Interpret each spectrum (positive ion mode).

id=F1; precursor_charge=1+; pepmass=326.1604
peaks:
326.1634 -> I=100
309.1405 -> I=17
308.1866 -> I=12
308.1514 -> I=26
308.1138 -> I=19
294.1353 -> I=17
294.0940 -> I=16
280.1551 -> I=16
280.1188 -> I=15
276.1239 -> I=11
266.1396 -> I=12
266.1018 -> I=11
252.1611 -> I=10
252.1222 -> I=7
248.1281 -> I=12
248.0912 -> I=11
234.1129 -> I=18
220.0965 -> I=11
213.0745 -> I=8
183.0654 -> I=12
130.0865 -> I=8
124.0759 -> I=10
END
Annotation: Losses from the precursor: CH4O to 294.1353, CH2O2 to 280.1551, C2H6O to 280.1188, C2H4O2 to 266.1396. Low-mass fragments fit 130.0865 C6H12NO2+, 124.0759 C7H10NO+. It comes off at 213 s.

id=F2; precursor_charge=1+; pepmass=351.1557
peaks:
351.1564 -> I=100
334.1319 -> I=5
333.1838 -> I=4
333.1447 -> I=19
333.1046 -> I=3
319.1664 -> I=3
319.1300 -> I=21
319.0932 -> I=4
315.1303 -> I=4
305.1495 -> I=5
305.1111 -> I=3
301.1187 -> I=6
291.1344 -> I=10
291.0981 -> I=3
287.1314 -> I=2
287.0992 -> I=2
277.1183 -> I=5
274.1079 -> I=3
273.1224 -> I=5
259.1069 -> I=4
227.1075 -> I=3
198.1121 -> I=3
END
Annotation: Losses from the precursor: H2O to 333.1447, CH4O to 319.1300, CH2O2 to 305.1495, C2H4O2 to 291.1344. Tentative composition C17H23N2O6+. This scan alone may not settle the call. It comes off at 214 s.

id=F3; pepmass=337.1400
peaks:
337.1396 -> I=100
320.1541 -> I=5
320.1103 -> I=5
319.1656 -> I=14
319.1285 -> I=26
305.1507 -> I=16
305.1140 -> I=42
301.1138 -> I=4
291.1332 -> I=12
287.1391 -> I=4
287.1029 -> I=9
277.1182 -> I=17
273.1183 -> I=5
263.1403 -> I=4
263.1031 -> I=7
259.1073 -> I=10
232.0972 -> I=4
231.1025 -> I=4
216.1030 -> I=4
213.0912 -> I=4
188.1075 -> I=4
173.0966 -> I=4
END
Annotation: Losses from the precursor: H2O to 319.1285, CH4O to 305.1140, C2H4O2 to 277.1182. Main product ions: 319.1285 C16H19N2O5+, 305.1140 C15H17N2O5+. Tentative composition C16H21N2O6+. It comes off at 214 s.

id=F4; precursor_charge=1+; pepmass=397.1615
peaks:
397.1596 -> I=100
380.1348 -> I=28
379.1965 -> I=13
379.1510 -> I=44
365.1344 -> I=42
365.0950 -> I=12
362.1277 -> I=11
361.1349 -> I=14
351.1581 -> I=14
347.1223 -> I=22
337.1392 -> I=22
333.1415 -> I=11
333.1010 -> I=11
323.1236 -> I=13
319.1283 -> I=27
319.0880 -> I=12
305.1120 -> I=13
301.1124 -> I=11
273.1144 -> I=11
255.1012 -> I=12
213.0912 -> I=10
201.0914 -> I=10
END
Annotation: Losses from the precursor: NH3 to 380.1348, H2O to 379.1510, CH4O to 365.1344. Tentative composition C18H25N2O8+. This ion alone may not settle the call. It comes off at 214 s.

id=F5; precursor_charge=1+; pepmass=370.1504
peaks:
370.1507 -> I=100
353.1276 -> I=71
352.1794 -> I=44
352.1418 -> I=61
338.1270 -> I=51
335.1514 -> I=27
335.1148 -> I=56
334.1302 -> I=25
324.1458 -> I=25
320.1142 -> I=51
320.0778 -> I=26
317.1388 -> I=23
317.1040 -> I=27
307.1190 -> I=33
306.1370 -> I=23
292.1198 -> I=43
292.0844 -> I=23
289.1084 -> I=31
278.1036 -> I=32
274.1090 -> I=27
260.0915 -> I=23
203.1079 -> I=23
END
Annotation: Losses from the precursor: 2 H2O to 334.1302, CH2O2 to 324.1458. Composition C17H24NO8+; not identified further. This scan alone may not settle the call. It comes off at 215 s.

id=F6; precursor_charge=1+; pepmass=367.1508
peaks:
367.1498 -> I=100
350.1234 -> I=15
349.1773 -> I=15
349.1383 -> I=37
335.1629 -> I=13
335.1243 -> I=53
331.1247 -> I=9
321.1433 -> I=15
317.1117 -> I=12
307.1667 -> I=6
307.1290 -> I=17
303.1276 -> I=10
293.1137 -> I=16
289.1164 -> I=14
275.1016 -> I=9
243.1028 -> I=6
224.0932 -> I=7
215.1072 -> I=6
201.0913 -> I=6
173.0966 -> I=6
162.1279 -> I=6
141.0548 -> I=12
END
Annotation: Losses from the precursor: NH3 to 350.1234, CH4O to 335.1243, C2H4O2 to 307.1290. Likely formula C17H22N2O7 ([M+H]+, ion C17H23N2O7+). This scan alone may not settle the call. It comes off at 215 s.

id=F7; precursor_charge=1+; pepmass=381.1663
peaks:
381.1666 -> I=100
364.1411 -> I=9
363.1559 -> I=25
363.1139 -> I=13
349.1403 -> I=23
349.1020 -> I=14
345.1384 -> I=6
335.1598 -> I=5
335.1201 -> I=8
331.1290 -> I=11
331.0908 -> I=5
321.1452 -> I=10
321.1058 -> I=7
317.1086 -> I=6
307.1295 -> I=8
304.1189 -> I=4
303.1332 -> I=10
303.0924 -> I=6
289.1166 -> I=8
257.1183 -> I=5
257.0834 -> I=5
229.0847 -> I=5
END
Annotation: Losses from the precursor: NH3 to 364.1411, H2O to 363.1559, CH4O to 349.1403, C2H4O2 to 321.1452. Likely formula C18H24N2O7 ([M+H]+, ion C18H25N2O7+). This scan alone may not settle the call. It comes off at 216 s.

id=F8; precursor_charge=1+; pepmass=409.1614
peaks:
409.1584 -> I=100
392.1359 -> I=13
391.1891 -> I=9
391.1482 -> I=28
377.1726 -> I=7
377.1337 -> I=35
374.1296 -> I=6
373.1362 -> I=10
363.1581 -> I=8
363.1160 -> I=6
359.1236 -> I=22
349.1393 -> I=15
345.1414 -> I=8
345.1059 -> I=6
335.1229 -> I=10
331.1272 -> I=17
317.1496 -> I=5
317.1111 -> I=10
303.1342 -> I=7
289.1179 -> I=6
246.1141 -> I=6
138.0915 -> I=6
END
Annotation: Losses from the precursor: NH3 to 392.1359, C2H4O2 to 349.1393. Low-mass fragments fit 138.0915 C8H12NO+. It comes off at 218 s.

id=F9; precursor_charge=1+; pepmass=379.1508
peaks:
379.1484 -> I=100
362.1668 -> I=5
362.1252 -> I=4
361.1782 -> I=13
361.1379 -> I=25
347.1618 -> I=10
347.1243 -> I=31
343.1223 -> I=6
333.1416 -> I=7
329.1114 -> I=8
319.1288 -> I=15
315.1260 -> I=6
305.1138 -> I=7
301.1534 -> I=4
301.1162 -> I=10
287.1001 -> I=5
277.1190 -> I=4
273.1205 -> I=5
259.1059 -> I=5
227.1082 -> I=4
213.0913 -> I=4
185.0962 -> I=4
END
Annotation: Losses from the precursor: NH3 to 362.1252, CH4O to 347.1243, C2H4O2 to 319.1288. Fragments: 362.1252 C18H20NO7+, 347.1243 C17H19N2O6+, 319.1288 C16H19N2O5+, 305.1138 C15H17N2O5+. Tentative composition C18H23N2O7+. It comes off at 218 s.

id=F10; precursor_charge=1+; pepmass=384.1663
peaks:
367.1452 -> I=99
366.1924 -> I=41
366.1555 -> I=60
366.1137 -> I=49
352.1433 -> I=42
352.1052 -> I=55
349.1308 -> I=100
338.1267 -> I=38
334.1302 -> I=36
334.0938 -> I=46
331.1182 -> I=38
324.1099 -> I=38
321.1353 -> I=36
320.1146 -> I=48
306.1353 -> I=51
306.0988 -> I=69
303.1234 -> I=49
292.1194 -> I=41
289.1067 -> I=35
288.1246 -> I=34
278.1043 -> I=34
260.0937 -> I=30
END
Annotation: Losses from the precursor: H2O to 366.1555. It comes off at 220 s.

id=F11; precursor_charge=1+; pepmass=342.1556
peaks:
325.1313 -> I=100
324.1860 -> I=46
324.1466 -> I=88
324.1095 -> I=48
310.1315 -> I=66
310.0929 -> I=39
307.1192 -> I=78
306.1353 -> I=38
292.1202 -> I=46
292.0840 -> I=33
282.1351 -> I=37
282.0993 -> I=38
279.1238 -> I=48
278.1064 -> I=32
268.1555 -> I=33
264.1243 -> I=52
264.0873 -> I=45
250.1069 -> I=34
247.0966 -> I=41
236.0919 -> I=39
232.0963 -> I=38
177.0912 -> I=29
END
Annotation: Losses from the precursor: H2O + NH3 to 307.1192, 2 H2O to 306.1353, C2H4O2 to 282.1351, C2H2O3 to 268.1555. It comes off at 221 s.

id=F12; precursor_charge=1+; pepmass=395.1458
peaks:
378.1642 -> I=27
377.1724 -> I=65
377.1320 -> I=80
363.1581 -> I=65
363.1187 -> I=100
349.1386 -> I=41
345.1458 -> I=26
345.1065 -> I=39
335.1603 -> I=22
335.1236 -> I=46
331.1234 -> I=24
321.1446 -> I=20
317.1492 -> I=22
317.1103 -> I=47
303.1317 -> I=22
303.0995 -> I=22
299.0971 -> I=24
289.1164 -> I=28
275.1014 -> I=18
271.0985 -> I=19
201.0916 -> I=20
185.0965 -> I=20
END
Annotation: Losses from the precursor: CH4O to 363.1187, C2H2O3 to 321.1446. Tentative composition C18H23N2O8+. This scan alone may not settle the call. It comes off at 221 s.

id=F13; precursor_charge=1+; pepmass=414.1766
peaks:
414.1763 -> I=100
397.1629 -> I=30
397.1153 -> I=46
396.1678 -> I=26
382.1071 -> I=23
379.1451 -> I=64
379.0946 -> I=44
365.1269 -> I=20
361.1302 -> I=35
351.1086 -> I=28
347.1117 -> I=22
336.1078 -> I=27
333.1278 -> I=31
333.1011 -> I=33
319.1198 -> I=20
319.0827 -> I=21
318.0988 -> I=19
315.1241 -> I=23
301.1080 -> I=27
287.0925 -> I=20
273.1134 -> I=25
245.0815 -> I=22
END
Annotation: Composition C19H28NO9+; not identified further. This scan alone may not settle the call. It comes off at 222 s.

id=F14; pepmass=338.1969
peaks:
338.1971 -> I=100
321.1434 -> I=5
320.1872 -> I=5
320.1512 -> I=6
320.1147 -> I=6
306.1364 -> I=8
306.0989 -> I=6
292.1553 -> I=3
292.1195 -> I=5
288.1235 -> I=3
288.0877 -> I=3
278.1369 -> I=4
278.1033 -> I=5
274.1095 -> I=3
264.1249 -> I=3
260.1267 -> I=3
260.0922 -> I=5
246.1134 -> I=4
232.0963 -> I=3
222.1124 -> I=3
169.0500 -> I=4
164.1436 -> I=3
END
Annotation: Losses from the precursor: H2O to 320.1872, C2H6O to 292.1553. Tentative composition C18H28NO5+. The call may need more than this one scan. It comes off at 222 s.

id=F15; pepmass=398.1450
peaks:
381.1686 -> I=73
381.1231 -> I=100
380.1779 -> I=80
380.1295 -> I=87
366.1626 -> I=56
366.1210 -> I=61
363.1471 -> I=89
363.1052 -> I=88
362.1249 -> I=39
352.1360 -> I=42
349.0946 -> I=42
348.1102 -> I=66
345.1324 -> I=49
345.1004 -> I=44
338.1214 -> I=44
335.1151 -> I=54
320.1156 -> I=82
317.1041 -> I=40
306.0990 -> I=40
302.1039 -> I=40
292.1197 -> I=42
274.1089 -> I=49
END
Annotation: Losses from the precursor: 2 H2O to 362.1249. Composition C18H24NO9+; not identified further. This scan alone may not settle the call. It comes off at 223 s.

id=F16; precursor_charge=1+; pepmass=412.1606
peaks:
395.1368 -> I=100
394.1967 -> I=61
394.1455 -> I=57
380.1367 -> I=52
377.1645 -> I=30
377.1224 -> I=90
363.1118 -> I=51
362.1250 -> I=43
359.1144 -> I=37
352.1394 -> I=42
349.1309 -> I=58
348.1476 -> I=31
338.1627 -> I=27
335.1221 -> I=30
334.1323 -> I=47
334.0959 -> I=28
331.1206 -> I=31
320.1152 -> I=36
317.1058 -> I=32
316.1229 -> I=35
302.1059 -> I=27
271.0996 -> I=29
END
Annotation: Losses from the precursor: C2H4O2 to 352.1394. Composition C19H26NO9+; not identified further. It comes off at 223 s.

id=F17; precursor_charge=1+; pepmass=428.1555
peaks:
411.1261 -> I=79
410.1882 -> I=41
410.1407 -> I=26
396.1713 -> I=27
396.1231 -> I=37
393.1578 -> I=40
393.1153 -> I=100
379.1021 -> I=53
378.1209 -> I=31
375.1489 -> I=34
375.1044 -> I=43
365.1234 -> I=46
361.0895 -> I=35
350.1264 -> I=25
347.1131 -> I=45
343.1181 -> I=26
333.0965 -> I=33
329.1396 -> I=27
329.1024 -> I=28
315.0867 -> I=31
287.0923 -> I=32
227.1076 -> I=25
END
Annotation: Assigned ions: 379.1021 C18H19O9+, 365.1234 C18H21O8+, 347.1131 C18H19O7+, 333.0965 C17H17O7+, 315.0867 C17H15O6+, 287.0923 C16H15O5+. Composition C19H26NO10+; not identified further. It comes off at 223 s.

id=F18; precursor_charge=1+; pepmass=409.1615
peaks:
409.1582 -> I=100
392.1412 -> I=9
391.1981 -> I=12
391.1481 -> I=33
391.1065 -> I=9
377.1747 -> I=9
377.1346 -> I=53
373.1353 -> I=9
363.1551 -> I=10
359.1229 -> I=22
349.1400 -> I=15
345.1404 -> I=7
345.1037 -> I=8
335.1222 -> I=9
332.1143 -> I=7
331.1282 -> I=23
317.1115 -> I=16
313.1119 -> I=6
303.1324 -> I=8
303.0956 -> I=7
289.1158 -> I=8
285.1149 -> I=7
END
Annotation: Losses from the precursor: CH4O to 377.1346, CH2O2 to 363.1551, C2H4O2 to 349.1400. It comes off at 224 s.

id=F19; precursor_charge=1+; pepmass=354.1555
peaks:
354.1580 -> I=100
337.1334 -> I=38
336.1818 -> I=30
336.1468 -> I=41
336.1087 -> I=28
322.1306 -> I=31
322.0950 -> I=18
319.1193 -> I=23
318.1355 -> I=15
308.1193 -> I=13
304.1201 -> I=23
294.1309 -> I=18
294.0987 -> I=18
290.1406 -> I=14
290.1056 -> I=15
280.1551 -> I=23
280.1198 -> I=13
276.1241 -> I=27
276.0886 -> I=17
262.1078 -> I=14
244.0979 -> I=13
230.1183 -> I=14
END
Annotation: Losses from the precursor: CH4O to 322.1306, H2O + NH3 to 319.1193, 2 H2O to 318.1355, C2H2O3 to 280.1551. Tentative composition C17H24NO7+. This scan alone may not settle the call. It comes off at 224 s.

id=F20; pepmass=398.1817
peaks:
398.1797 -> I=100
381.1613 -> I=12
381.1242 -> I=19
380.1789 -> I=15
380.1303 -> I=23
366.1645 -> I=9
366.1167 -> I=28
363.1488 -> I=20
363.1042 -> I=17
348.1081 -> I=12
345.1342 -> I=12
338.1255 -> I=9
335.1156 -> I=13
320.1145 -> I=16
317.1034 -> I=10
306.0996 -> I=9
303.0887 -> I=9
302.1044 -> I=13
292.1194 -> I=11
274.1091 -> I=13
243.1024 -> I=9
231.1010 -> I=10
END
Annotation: Tentative composition C19H28NO8+. It comes off at 224 s.

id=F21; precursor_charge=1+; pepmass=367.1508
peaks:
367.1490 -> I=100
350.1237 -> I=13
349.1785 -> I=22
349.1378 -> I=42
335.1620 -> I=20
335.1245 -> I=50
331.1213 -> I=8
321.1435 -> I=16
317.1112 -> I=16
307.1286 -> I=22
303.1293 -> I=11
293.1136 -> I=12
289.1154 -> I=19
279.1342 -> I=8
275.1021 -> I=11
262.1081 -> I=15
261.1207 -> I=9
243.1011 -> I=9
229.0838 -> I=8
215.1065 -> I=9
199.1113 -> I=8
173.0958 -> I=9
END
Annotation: Losses from the precursor: NH3 to 350.1237, CH4O to 335.1245, C2H4O2 to 307.1286. Tentative composition C17H23N2O7+. This scan alone may not settle the call. It comes off at 225 s.

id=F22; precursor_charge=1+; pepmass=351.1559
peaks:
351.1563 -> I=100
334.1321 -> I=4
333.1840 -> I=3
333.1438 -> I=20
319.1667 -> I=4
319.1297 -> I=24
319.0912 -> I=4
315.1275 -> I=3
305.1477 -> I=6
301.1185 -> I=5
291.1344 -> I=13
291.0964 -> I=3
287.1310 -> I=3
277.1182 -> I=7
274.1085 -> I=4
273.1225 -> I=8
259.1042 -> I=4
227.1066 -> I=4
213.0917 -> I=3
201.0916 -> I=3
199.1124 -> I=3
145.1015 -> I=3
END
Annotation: Losses from the precursor: CH4O to 319.1297, C2H4O2 to 291.1344. Tentative composition C17H23N2O6+. This scan alone may not settle the call. It comes off at 226 s.

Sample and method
Source given for the study: environmental samples
Acquired on: Q Exactive
Method: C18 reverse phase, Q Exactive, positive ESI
Extract: solid phase extraction (PPL), methanol
Material: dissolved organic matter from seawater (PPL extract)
Setting: Station M
Data set: Lab ETNP 2017 and 2018
